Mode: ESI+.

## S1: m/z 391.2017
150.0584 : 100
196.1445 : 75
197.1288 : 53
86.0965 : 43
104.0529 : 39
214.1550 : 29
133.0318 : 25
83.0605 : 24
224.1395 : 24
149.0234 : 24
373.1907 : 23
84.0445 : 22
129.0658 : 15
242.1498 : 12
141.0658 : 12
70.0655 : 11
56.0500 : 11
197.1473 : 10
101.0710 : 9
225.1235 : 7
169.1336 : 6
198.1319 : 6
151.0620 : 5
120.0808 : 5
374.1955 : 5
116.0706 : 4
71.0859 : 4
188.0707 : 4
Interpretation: Tentatively Gln-Leu-Met, CSCCC(NC(=O)C(CC(C)C)NC(=O)C(N)CCC(N)=O)C(=O)O or a related isomer (C16H30N4O5S, [M+H]+). Likely class: Polypeptides. RT = 103 s.
Assigned peaks: 373.1907 C16H29N4O4S+ (loss of H2O) | 242.1498 C11H20N3O3+ (loss of C5H11NO2S) | 225.1235 C11H17N2O3+ (loss of C5H14N2O2S) | 224.1395 C11H18N3O2+ (loss of C5H13NO3S) | 214.1550 C10H20N3O2+ (loss of C6H11NO3S) | 197.1288 C10H17N2O2+ (loss of C6H14N2O3S) | 196.1445 C10H18N3O+ (loss of C6H13NO4S) | 188.0707 C11H10NO2+ | 169.1336 C9H17N2O+ | 150.0584 C5H12NO2S+ | 149.0234 C8H5O3+ | 141.0658 C6H9N2O2+ | 133.0318 C5H9O2S+ | 129.0658 C5H9N2O2+ | 120.0808 C8H10N+ | 116.0706 C5H10NO2+ | 104.0529 C4H10NS+ | 101.0710 C4H9N2O+ | 86.0965 C5H12N+ | 84.0445 C4H6NO+ | 83.0605 C4H7N2+ | 71.0859 C5H11+ | 70.0655 C4H8N+ | 56.0500 C3H6N+
Chance of each structure for C16H30N4O5S [M+H]+: Gln-Leu-Met, CSCCC(NC(=O)C(CC(C)C)NC(=O)C(N)CCC(N)=O)C(=O)O 0.18 | Gln-Ile-Met, CCC(C)C(NC(=O)C(N)CCC(N)=O)C(=O)NC(CCSC)C(=O)O 0.14 | none of these 0.68

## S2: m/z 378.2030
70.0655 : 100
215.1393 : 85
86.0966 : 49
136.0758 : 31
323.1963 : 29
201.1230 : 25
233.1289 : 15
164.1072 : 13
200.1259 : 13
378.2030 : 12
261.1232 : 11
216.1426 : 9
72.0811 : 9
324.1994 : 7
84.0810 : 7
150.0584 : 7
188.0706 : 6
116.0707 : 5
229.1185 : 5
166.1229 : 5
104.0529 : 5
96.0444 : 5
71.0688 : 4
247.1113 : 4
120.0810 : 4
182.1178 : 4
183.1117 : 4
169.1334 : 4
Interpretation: Tentatively Tyr-Pro-Val, CC(C)C(NC(=O)C1CCCN1C(=O)C(N)Cc1ccc(O)cc1)C(=O)O or a related isomer (C19H27N3O5, [M+H]+). RT = 106 s.
Assigned peaks: 378.2030 precursor | 323.1963 C17H27N2O4+ (loss of C2HNO) | 261.1232 C14H17N2O3+ (loss of C5H11NO2) | 233.1289 C13H17N2O2+ (loss of C6H11NO3) | 229.1185 C10H17N2O4+ (loss of C9H11NO) | 215.1393 C10H19N2O3+ (loss of C9H9NO2) | 201.1230 C9H17N2O3+ (loss of C10H11NO2) | 188.0706 C11H10NO2+ (loss of C8H18N2O3) | 166.1229 C10H16NO+ | 164.1072 C10H14NO+ | 136.0758 C8H10NO+ | 116.0707 C5H10NO2+ | 96.0444 C5H6NO+ | 86.0966 C5H12N+ | 84.0810 C5H10N+ | 72.0811 C4H10N+ | 70.0655 C4H8N+
Chance of each structure for C19H27N3O5 [M+H]+: Tyr-Pro-Val, CC(C)C(NC(=O)C1CCCN1C(=O)C(N)Cc1ccc(O)cc1)C(=O)O 0.63 | Pro-Tyr-Val, CC(C)C(NC(=O)C(Cc1ccc(O)cc1)NC(=O)C1CCCN1)C(=O)O 0.03 | none of these 0.34

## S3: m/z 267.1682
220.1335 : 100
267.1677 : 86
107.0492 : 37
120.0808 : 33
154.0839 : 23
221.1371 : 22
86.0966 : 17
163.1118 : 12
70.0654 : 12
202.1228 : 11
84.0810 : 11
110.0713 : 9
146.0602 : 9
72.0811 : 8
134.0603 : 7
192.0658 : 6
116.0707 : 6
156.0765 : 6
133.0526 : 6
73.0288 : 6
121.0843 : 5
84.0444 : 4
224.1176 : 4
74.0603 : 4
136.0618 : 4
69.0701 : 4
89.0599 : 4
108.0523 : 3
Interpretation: The ion is C12H24N2NaO3+. A better scan would help confirm this. RT = 107 s.
Assigned peaks: 267.1677 precursor | 163.1118 C11H15O+ (loss of CH9N2NaO2) | 154.0839 C6H13NNaO2+ (loss of C6H11NO) | 134.0603 C8H8NO+ (loss of C4H16NNaO2) | 120.0808 C8H10N+ (loss of C4H14NNaO3) | 116.0707 C5H10NO2+ (loss of C7H14NNaO) | 107.0492 C7H7O+ (loss of C5H17N2NaO2) | 86.0966 C5H12N+ (loss of C7H12NNaO3) | 84.0810 C5H10N+ (loss of C7H14NNaO3) | 84.0444 C4H6NO+ (loss of C8H18NNaO2) | 73.0288 C3H5O2+ (loss of C9H19N2NaO) | 72.0811 C4H10N+ (loss of C8H14NNaO3) | 70.0654 C4H8N+ (loss of C8H16NNaO3)

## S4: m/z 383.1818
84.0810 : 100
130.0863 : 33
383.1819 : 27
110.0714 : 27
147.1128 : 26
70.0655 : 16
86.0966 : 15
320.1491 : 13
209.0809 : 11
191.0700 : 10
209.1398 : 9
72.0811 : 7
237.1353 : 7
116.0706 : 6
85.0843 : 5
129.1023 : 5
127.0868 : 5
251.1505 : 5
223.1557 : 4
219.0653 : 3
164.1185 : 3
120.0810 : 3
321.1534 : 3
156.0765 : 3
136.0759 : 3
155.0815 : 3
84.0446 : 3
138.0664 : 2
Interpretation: Ion formula probably C18H27N2O7+. Likely class: Carboxylic acids and derivatives. RT = 108 s.
Assigned peaks: 383.1819 precursor | 320.1491 C17H22NO5+ (loss of CH5NO2) | 251.1505 C11H23O6+ (loss of C7H4N2O) | 209.0809 C11H13O4+ (loss of C7H14N2O3) | 191.0700 C11H11O3+ (loss of C7H16N2O4) | 147.1128 C6H15N2O2+ | 130.0863 C6H12NO2+ | 129.1023 C6H13N2O+ | 127.0868 C6H11N2O+ | 116.0706 C5H10NO2+ | 86.0966 C5H12N+ | 84.0810 C5H10N+ | 72.0811 C4H10N+ | 70.0655 C4H8N+

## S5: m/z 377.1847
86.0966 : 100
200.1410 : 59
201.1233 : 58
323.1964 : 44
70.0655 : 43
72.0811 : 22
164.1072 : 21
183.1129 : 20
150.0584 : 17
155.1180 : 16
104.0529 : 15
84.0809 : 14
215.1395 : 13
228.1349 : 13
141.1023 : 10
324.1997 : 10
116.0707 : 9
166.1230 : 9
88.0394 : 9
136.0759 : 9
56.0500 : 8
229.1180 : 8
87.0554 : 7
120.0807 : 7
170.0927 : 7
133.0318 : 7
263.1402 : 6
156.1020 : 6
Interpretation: Tentatively Asn-Met-Ile, CCC(C)C(NC(=O)C(CCSC)NC(=O)C(N)CC(N)=O)C(=O)O or a related isomer (C15H28N4O5S, [M+H]+). RT = 108 s.
Assigned peaks: 263.1402 C14H19N2O3+ (loss of CH10N2O2S) | 229.1180 C10H17N2O4+ (loss of C5H12N2OS) | 228.1349 C10H18N3O3+ (loss of C5H11NO2S) | 215.1395 C10H19N2O3+ (loss of C5H10N2O2S) | 201.1233 C9H17N2O3+ (loss of C6H12N2O2S) | 183.1129 C9H15N2O2+ (loss of C6H14N2O3S) | 170.0927 C7H12N3O2+ | 166.1230 C10H16NO+ | 164.1072 C10H14NO+ | 156.1020 C8H14NO2+ | 155.1180 C8H15N2O+ | 150.0584 C5H12NO2S+ | 141.1023 C7H13N2O+ | 136.0759 C8H10NO+ | 133.0318 C5H9O2S+ | 120.0807 C8H10N+ | 116.0707 C5H10NO2+ | 104.0529 C4H10NS+ | 88.0394 C3H6NO2+ | 87.0554 C3H7N2O+ | 86.0966 C5H12N+ | 84.0809 C5H10N+ | 72.0811 C4H10N+ | 70.0655 C4H8N+ | 56.0500 C3H6N+

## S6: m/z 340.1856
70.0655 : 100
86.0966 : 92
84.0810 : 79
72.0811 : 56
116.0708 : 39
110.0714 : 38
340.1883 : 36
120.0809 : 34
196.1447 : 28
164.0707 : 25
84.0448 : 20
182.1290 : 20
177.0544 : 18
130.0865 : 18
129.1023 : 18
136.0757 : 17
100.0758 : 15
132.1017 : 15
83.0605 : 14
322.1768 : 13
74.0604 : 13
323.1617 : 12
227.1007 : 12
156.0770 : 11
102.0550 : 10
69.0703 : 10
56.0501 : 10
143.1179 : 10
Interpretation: C14H27N3NaO5+; most likely C14H27N3O5 as [M+Na]+. No structure assigned. RT = 103 s.
Assigned peaks: 340.1883 precursor | 227.1007 C8H16N2NaO4+ (loss of C6H11NO) | 196.1447 C10H18N3O+ (loss of C4H9NaO4) | 182.1290 C9H16N3O+ (loss of C5H11NaO4) | 177.0544 C10H9O3+ (loss of C4H18N3NaO2) | 164.0707 C9H10NO2+ (loss of C5H17N2NaO3) | 156.0770 C6H10N3O2+ (loss of C8H17NaO3) | 143.1179 C7H15N2O+ (loss of C7H12NNaO4) | 136.0757 C8H10NO+ | 132.1017 C6H14NO2+ | 130.0865 C6H12NO2+ | 129.1023 C6H13N2O+ | 120.0809 C8H10N+ | 116.0708 C5H10NO2+ | 110.0714 C5H8N3+ | 102.0550 C4H8NO2+ | 100.0758 C5H10NO+ | 86.0966 C5H12N+ | 84.0810 C5H10N+ | 84.0448 C4H6NO+ | 83.0605 C4H7N2+ | 74.0604 C3H8NO+ | 72.0811 C4H10N+ | 70.0655 C4H8N+ | 69.0703 C5H9+ | 56.0501 C3H6N+

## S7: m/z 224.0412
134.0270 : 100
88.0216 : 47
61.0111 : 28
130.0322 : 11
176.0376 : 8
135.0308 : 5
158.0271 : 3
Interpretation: [M+H]+ of C7H13NO3S2; best candidate, uncertain: 2-acetamido-3-(methylsulfanylmethylsulfanyl)propanoic acid, CSCSCC(NC(C)=O)C(=O)O. Likely class: Carboxylic acids and derivatives. RT = 104 s.
Assigned peaks: 176.0376 C6H10NO3S+ (loss of CH4S) | 134.0270 C4H8NO2S+ (loss of C3H6OS) | 130.0322 C5H8NOS+ (loss of C2H6O2S) | 88.0216 C3H6NS+ (loss of C4H8O3S) | 61.0111 C2H5S+ (loss of C5H9NO3S)
Chance of each structure for C7H13NO3S2 [M+H]+: 2-acetamido-3-(methylsulfanylmethylsulfanyl)propanoic acid, CSCSCC(NC(C)=O)C(=O)O 0.68 | none of these 0.32

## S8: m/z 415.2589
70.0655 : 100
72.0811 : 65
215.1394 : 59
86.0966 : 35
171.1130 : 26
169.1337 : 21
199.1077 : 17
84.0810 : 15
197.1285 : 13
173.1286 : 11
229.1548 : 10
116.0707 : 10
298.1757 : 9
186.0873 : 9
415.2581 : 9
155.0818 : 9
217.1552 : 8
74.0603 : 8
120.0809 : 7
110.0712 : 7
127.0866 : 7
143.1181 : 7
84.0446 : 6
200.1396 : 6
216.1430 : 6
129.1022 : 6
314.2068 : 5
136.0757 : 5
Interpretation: By mass alone: 120.0809 C8H10N+, 116.0707 C5H10NO2+, 110.0712 C5H8N3+, 86.0966 C5H12N+, 84.0810 C5H10N+, 84.0446 C4H6NO+, 74.0603 C3H8NO+, 72.0811 C4H10N+, 70.0655 C4H8N+. Possible markers: 86.0966 (leucine or isoleucine immonium), 84.0810 (lysine or pipecolate immonium), 70.0655 (proline immonium). Candidate ion formulas, none certain: C24H35N2O4+ (score 0.42, explains 90%). RT = 102 s

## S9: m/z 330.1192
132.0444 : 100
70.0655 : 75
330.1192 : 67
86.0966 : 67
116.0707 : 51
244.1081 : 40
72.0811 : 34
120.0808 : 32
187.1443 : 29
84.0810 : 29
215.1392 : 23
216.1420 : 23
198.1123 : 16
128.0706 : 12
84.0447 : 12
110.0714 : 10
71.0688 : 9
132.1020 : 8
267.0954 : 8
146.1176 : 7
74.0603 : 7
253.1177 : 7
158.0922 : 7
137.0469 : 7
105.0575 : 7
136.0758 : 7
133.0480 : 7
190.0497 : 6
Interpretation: By mass alone: 158.0922 C6H12N3O2+, 120.0808 C8H10N+, 116.0707 C5H10NO2+, 86.0966 C5H12N+, 84.0810 C5H10N+, 84.0447 C4H6NO+, 74.0603 C3H8NO+, 72.0811 C4H10N+, 70.0655 C4H8N+. Possible markers: 120.0808 (phenylalanine immonium), 86.0966 (leucine or isoleucine immonium), 84.0810 (lysine or pipecolate immonium). Candidate ion formulas, none certain: C15H16N5O4+ (score 0.25, explains 82%); C11H22N3NaO5P+ (score 0.13, explains 92%). RT = 107 s

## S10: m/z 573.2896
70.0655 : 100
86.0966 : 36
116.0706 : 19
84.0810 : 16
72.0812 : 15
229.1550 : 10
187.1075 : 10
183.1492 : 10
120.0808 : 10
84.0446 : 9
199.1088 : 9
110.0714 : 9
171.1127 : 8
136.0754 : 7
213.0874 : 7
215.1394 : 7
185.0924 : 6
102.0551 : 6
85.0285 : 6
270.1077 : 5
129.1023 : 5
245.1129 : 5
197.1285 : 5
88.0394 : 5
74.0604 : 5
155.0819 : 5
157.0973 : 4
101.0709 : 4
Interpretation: Ion formula probably C24H41N6O10+. The call may need more than this one scan. RT = 102 s.
Assigned peaks: 270.1077 C11H16N3O5+ | 245.1129 C10H17N2O5+ | 229.1550 C11H21N2O3+ | 215.1394 C10H19N2O3+ | 199.1088 C9H15N2O3+ | 197.1285 C10H17N2O2+ | 187.1075 C8H15N2O3+ | 185.0924 C8H13N2O3+ | 183.1492 C10H19N2O+ | 171.1127 C8H15N2O2+ | 157.0973 C7H13N2O2+ | 155.0819 C7H11N2O2+ | 136.0754 C8H10NO+ | 129.1023 C6H13N2O+ | 120.0808 C8H10N+ | 116.0706 C5H10NO2+ | 110.0714 C5H8N3+ | 102.0551 C4H8NO2+ | 101.0709 C4H9N2O+ | 88.0394 C3H6NO2+ | 86.0966 C5H12N+ | 85.0285 C4H5O2+ | 84.0810 C5H10N+ | 84.0446 C4H6NO+ | 74.0604 C3H8NO+ | 72.0812 C4H10N+ | 70.0655 C4H8N+

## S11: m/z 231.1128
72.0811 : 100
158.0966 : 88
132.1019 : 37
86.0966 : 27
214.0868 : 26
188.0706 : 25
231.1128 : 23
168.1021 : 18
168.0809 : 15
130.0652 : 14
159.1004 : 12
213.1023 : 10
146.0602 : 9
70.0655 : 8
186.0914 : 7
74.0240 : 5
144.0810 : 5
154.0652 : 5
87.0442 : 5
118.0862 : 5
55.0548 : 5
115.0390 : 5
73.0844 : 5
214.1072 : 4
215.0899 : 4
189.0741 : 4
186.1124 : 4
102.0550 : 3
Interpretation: Likely Tetrahydroharman-3-carboxylic acid, CC1NC(C(=O)O)Cc2c1[nH]c1ccccc21 (C13H14N2O2, [M+H]+). RT = 102 s.
Assigned peaks: 231.1128 precursor | 214.0868 C13H12NO2+ (loss of NH3) | 213.1023 C13H13N2O+ (loss of H2O) | 188.0706 C11H10NO2+ (loss of C2H5N) | 186.0914 C12H12NO+ (loss of CH3NO) | 168.0809 C12H10N+ (loss of CH5NO2) | 158.0966 C11H12N+ (loss of C2H3NO2) | 154.0652 C11H8N+ (loss of C2H7NO2) | 146.0602 C9H8NO+ (loss of C4H7NO) | 144.0810 C10H10N+ (loss of C3H5NO2) | 130.0652 C9H8N+ indolylmethyl (quinolinium) | 87.0442 C4H7O2+ (loss of C9H8N2) | 74.0240 C2H4NO2+ (loss of C11H11N) | 72.0811 C4H10N+ (loss of C9H5NO2) | 70.0655 C4H8N+ (loss of C9H7NO2) | 55.0548 C4H7+ (loss of C9H8N2O2)
Chance of each structure for C13H14N2O2 [M+H]+: Tetrahydroharman-3-carboxylic acid, CC1NC(C(=O)O)Cc2c1[nH]c1ccccc21 0.74 | CC1c2c([nH]c3ccccc23)CNC1C(=O)O 0.04 | none of these 0.22

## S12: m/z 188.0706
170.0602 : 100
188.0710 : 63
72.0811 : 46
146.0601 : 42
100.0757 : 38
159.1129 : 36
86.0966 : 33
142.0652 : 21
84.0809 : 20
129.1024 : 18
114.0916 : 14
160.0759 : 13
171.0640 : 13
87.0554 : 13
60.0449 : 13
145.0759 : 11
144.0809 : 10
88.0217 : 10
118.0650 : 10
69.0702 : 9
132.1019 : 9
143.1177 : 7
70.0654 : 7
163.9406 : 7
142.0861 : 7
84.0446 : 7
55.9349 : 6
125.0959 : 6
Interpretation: The ion is C11H10NO2+. May be an in-source fragment. RT = 100 s

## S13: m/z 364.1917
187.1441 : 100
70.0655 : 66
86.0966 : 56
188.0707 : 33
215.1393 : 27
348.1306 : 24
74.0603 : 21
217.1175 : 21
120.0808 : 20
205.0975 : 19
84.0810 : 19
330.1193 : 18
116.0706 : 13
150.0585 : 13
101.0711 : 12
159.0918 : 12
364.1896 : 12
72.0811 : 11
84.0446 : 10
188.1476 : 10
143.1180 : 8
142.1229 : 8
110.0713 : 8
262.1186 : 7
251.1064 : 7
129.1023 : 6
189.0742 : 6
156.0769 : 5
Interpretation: Tentatively Ile-Met-Thr, CCC(C)C(N)C(=O)NC(CCSC)C(=O)NC(C(=O)O)C(C)O or a related isomer (C15H29N3O5S, [M+H]+). RT = 108 s.
Assigned peaks: 364.1896 precursor | 251.1064 C9H19N2O4S+ (loss of C6H11NO) | 217.1175 C9H17N2O4+ (loss of C6H13NOS) | 215.1393 C10H19N2O3+ (loss of C5H11NO2S) | 188.0707 C11H10NO2+ (loss of C4H20N2O3S) | 187.1441 C9H19N2O2+ (loss of C6H11NO3S) | 159.0918 C10H11N2+ | 156.0769 C6H10N3O2+ | 150.0585 C5H12NO2S+ | 143.1180 C7H15N2O+ | 142.1229 C8H16NO+ | 129.1023 C6H13N2O+ | 120.0808 C8H10N+ | 116.0706 C5H10NO2+ | 110.0713 C5H8N3+ | 101.0711 C4H9N2O+ | 86.0966 C5H12N+ | 84.0810 C5H10N+ | 84.0446 C4H6NO+ | 74.0603 C3H8NO+ | 72.0811 C4H10N+ | 70.0655 C4H8N+

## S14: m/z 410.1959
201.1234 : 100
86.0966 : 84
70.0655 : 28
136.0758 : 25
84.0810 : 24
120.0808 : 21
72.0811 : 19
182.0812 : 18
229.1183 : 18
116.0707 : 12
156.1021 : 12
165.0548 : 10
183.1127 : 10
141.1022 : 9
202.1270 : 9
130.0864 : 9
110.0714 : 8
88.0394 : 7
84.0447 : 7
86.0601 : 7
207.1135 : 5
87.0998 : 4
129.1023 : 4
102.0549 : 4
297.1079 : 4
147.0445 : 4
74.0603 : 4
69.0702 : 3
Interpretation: By mass alone: 120.0808 C8H10N+, 116.0707 C5H10NO2+, 88.0394 C3H6NO2+, 86.0966 C5H12N+, 86.0601 C4H8NO+, 84.0810 C5H10N+, 84.0447 C4H6NO+, 72.0811 C4H10N+, 70.0655 C4H8N+. Possible markers: 120.0808 (phenylalanine immonium), 86.0966 (leucine or isoleucine immonium), 84.0810 (lysine or pipecolate immonium). RT = 105 s

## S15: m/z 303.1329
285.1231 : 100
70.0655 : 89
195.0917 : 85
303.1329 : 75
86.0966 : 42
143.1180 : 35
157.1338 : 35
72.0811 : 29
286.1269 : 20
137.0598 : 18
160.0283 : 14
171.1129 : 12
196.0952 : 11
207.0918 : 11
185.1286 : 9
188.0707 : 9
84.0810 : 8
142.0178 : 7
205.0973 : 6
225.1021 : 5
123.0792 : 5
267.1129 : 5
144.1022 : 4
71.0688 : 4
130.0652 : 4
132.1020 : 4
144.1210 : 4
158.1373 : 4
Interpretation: C16H19N2O4+; most likely C16H18N2O4 as [M+H]+. No structure assigned. A better scan would help confirm this. RT = 103 s.
Assigned peaks: 303.1329 precursor | 285.1231 C16H17N2O3+ (loss of H2O) | 267.1129 C16H15N2O2+ (loss of 2 H2O) | 225.1021 C14H13N2O+ (loss of C2H6O3) | 207.0918 C14H11N2+ (loss of C2H8O4) | 205.0973 C11H13N2O2+ (loss of C5H6O2) | 195.0917 C13H11N2+ (loss of C3H8O4) | 188.0707 C11H10NO2+ (loss of C5H9NO2) | 171.1129 C8H15N2O2+ (loss of C8H4O2) | 144.1022 C7H14NO2+ (loss of C9H5NO2) | 137.0598 C8H9O2+ (loss of C8H10N2O2) | 132.1020 C6H14NO2+ (loss of C10H5NO2) | 130.0652 C9H8N+ (loss of C7H11NO4) | 86.0966 C5H12N+ | 84.0810 C5H10N+ | 72.0811 C4H10N+ | 70.0655 C4H8N+
Chance of each structure for C16H18N2O4 [M+H]+: Aspergillspin B, OCC(O)C(O)CC(O)c1nccc2c1[nH]c1ccccc12 0.48 | none of these 0.52

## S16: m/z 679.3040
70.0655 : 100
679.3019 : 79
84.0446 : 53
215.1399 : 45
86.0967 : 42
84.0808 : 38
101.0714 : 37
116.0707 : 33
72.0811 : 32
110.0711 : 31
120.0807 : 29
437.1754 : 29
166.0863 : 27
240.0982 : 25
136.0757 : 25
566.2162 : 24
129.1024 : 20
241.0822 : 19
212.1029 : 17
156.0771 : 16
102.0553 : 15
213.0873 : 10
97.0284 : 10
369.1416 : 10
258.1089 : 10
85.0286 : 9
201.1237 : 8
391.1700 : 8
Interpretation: C27H44N8NaO11+; most likely C27H44N8O11 as [M+Na]+. No structure assigned. Another ion of the same compound would help confirm this. RT = 101 s.
Assigned peaks: 679.3019 precursor | 566.2162 C21H33N7NaO10+ (loss of C6H11NO) | 212.1029 C9H14N3O3+ | 201.1237 C9H17N2O3+ | 166.0863 C9H12NO2+ | 156.0771 C6H10N3O2+ | 136.0757 C8H10NO+ | 129.1024 C6H13N2O+ | 120.0807 C8H10N+ | 116.0707 C5H10NO2+ | 110.0711 C5H8N3+ | 102.0553 C4H8NO2+ | 101.0714 C4H9N2O+ | 97.0284 C5H5O2+ | 86.0967 C5H12N+ | 85.0286 C4H5O2+ | 84.0808 C5H10N+ | 84.0446 C4H6NO+ | 72.0811 C4H10N+ | 70.0655 C4H8N+

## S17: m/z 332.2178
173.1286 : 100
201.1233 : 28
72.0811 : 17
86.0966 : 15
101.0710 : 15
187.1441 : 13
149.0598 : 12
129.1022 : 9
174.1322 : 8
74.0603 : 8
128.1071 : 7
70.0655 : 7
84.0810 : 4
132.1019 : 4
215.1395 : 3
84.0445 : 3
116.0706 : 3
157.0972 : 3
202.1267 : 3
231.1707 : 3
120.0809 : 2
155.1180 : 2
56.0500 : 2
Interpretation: C15H30N3O5+; most likely C15H29N3O5 as [M+H]+. No structure assigned. RT = 107 s.
Assigned peaks: 201.1233 C9H17N2O3+ (loss of C6H13NO2) | 187.1441 C9H19N2O2+ (loss of C6H11NO3) | 173.1286 C8H17N2O2+ (loss of C7H13NO3) | 149.0598 C9H9O2+ (loss of C6H21N3O3) | 129.1022 C6H13N2O+ | 128.1071 C7H14NO+ | 101.0710 C4H9N2O+ | 86.0966 C5H12N+ | 84.0810 C5H10N+ | 74.0603 C3H8NO+ | 72.0811 C4H10N+ | 70.0655 C4H8N+
Chance of each structure for C15H29N3O5 [M+H]+: Thr-Val-Leu, CC(C)CC(NC(=O)C(NC(=O)C(N)C(C)O)C(C)C)C(=O)O 0.20 | Thr-Val-Ile, CCC(C)C(NC(=O)C(NC(=O)C(N)C(C)O)C(C)C)C(=O)O 0.14 | none of these 0.66

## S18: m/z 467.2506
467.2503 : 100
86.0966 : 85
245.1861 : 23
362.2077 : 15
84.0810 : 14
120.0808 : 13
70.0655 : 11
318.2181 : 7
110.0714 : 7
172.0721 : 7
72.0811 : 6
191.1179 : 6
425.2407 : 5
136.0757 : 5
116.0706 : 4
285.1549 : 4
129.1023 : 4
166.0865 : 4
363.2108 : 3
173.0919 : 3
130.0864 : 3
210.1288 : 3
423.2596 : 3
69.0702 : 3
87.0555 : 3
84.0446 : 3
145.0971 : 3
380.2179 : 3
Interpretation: By mass alone: 120.0808 C8H10N+, 116.0706 C5H10NO2+, 86.0966 C5H12N+, 84.0810 C5H10N+, 72.0811 C4H10N+, 70.0655 C4H8N+. Possible markers: 86.0966 (leucine or isoleucine immonium), 84.0810 (lysine or pipecolate immonium). RT = 105 s

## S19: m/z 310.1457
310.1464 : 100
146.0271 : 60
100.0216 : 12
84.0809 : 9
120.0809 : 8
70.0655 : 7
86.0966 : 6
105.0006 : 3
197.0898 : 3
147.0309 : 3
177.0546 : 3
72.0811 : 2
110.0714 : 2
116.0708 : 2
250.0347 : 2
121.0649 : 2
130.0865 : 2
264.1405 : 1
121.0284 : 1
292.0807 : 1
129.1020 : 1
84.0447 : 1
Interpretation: Candidate ion formulas, none certain: C16H24NO3S+ (score 0.67, explains 83%). If right, neutral C16H23NO3S, [M+H]+. Assuming C16H24NO3S+: main product ions: 177.0546 C10H9O3+, 146.0271 C5H8NO2S+, 120.0809 C8H10N+, 105.0006 C3H5O2S+, 100.0216 C4H6NS+, 86.0966 C5H12N+, 84.0809 C5H10N+, 72.0811 C4H10N+, 70.0655 C4H8N+. RT = 101 s

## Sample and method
Organism: Mus musculus
Instrument: QExactive
Study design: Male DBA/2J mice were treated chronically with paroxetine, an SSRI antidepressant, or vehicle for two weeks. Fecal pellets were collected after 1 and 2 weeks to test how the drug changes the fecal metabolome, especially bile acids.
Strain: DBA/2J
Time: 1 week
Material: feces
Project: Mouse Paroxetine administration
Tags: fecal metabolome, paroxetine, mouse
